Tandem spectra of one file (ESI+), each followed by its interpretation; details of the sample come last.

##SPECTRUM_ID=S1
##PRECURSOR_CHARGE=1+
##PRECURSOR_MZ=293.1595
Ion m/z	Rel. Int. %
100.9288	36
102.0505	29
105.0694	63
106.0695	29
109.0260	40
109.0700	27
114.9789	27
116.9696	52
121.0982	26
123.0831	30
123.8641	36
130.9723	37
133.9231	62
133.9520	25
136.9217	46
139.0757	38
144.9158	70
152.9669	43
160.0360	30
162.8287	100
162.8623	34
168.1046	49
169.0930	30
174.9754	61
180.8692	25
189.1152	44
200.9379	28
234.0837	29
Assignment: No formula scored well. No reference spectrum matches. It comes off at 10.2 min.

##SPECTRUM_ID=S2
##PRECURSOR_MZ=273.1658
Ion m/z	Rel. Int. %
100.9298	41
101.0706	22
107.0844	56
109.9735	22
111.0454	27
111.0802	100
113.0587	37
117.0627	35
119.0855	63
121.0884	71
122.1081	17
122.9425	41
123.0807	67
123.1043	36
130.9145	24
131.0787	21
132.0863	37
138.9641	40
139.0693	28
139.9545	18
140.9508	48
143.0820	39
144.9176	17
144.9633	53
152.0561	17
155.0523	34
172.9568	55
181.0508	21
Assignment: Fragments with one fitting formula: 119.0855 C9H11+. No formula scored well. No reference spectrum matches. It comes off at 10.3 min.

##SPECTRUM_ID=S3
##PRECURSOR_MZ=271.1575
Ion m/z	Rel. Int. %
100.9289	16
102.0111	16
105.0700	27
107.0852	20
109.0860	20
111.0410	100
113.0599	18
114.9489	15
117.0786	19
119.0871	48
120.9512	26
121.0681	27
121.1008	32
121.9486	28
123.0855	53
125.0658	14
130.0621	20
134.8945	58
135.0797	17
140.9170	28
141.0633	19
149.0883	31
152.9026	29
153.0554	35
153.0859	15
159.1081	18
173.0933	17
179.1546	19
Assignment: Fragments with one fitting formula: 121.1008 C9H13+, 107.0852 C8H11+, 105.0700 C8H9+. No formula scored well. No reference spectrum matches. It comes off at 10.8 min.

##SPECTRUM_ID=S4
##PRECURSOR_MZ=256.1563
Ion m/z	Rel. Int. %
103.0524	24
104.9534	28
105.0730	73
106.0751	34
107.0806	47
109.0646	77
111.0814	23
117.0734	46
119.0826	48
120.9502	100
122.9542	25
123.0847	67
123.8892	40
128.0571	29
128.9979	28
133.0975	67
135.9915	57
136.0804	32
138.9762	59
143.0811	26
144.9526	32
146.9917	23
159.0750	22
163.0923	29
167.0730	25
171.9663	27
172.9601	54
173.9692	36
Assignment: Fragments with one fitting formula: 111.0814 C7H11O+. No formula scored well. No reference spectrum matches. It comes off at 10.9 min.

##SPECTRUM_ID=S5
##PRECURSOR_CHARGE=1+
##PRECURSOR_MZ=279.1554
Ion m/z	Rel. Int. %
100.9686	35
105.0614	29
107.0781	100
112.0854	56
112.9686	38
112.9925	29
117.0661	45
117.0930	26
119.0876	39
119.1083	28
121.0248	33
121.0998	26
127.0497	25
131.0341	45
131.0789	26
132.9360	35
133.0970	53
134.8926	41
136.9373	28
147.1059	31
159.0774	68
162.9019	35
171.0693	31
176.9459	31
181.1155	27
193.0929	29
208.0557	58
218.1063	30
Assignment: Losses from the precursor: C6H10O4 to 133.0970. Fragments with one fitting formula: 133.0970 C5H13N2O2+. No formula scored well. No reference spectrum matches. It comes off at 10.9 min.

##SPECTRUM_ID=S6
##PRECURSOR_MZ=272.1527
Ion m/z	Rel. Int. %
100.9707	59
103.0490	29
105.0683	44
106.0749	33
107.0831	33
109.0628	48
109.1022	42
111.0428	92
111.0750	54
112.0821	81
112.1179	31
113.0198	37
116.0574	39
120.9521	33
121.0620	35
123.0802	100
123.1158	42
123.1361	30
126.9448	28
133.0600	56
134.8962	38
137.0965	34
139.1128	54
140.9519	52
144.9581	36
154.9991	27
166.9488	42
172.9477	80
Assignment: Fragments with one fitting formula: 139.1128 C9H15O+, 137.0965 C9H13O+, 109.1022 C8H13+. No formula scored well. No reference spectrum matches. It comes off at 11.2 min.

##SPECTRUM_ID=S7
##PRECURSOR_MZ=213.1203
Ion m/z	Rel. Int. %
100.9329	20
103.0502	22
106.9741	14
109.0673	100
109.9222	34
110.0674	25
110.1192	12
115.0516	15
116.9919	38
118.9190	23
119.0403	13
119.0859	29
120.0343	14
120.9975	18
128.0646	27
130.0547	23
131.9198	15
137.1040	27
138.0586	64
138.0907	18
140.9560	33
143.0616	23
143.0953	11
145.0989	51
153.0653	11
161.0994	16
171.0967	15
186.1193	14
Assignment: Fragments with one fitting formula: 103.0502 C3H7N2O2+. No formula scored well. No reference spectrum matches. It comes off at 11.2 min.

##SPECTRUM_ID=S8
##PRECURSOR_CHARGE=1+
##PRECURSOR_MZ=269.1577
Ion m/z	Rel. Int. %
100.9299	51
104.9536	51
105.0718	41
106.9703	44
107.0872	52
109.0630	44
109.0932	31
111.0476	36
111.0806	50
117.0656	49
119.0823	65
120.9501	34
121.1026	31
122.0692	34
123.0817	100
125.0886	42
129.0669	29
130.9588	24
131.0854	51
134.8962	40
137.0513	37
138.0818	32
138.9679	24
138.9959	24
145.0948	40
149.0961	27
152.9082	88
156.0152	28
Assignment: Best ion formula, uncertain: C15H25O2S+. Some main peaks are unassigned, so the spectrum may be mixed. It comes off at 11.7 min.

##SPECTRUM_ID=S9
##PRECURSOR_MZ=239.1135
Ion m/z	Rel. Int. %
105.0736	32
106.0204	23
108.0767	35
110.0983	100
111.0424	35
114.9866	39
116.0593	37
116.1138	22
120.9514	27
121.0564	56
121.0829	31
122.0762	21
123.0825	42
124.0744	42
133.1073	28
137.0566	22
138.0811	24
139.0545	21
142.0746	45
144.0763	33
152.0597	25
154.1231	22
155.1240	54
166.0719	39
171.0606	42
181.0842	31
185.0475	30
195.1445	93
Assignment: Fragments with one fitting formula: 144.0763 C5H10N3O2+. No formula scored well. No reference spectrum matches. It comes off at 11.8 min.

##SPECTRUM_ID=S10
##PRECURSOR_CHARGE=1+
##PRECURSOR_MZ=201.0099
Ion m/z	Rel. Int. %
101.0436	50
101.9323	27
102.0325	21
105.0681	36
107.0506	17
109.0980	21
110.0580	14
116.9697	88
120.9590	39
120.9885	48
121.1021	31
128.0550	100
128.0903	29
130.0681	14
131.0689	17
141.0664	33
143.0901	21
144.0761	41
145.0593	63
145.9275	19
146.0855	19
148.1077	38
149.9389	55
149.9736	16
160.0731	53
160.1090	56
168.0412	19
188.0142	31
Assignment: No formula scored well. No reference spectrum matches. It comes off at 11.8 min.

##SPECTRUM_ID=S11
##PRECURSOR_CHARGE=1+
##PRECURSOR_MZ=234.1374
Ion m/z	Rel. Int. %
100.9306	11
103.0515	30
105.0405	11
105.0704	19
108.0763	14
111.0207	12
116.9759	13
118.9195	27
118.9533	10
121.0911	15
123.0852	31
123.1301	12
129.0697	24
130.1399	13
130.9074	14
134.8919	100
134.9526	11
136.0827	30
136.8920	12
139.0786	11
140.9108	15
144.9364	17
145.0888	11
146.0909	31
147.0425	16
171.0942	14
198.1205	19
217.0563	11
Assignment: No formula scored well. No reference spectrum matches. It comes off at 11.9 min.

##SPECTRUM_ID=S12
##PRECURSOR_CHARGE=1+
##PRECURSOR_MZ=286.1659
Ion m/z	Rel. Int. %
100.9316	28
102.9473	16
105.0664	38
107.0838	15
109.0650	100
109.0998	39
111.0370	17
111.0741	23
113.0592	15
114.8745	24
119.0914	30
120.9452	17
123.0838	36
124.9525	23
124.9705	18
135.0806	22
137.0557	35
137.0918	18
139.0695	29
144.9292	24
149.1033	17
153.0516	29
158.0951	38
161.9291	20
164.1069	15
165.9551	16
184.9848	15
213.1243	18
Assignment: Ion C14H24NO5+, likely [M+NH4]+ of C14H20O5; structure open. Some main peaks are unassigned, so the spectrum may be mixed. It comes off at 12.2 min.

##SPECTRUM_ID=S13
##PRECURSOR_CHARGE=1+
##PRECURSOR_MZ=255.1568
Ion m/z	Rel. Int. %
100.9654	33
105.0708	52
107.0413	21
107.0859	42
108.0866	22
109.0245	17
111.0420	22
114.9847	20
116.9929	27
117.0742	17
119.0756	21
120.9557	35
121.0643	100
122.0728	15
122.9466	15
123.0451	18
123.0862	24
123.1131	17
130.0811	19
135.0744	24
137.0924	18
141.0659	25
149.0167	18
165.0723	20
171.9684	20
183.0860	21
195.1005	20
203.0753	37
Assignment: Losses from the precursor: C5H8O4 to 123.1131. No formula scored well. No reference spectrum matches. It comes off at 12.4 min.

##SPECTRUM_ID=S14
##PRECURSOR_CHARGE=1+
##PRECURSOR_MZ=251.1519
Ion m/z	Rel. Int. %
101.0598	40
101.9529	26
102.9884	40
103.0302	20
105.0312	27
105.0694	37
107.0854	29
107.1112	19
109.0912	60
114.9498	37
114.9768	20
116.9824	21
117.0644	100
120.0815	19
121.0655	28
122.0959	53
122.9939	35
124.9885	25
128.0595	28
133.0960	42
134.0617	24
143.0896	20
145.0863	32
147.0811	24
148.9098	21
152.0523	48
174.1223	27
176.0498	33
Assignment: Fragments with one fitting formula: 122.0959 C8H12N+, 120.0815 C8H10N+, 107.0854 C8H11+, 105.0694 C8H9+. No formula scored well. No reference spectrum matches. It comes off at 12.4 min.

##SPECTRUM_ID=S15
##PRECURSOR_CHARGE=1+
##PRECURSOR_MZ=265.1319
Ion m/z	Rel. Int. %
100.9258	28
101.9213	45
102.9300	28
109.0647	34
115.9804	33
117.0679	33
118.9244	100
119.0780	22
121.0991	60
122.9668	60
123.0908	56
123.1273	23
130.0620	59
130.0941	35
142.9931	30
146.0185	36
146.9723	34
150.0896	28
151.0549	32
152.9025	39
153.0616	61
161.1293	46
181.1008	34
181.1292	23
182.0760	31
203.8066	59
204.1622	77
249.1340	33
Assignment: No formula scored well. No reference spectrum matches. It comes off at 12.6 min.

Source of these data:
Listed for the study as a whole: rat, mouse
Instrument: 6530 QTOF/MS
Preparation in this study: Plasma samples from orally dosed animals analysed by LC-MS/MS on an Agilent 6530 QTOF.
Material: plasma
Time: 2 h
Project: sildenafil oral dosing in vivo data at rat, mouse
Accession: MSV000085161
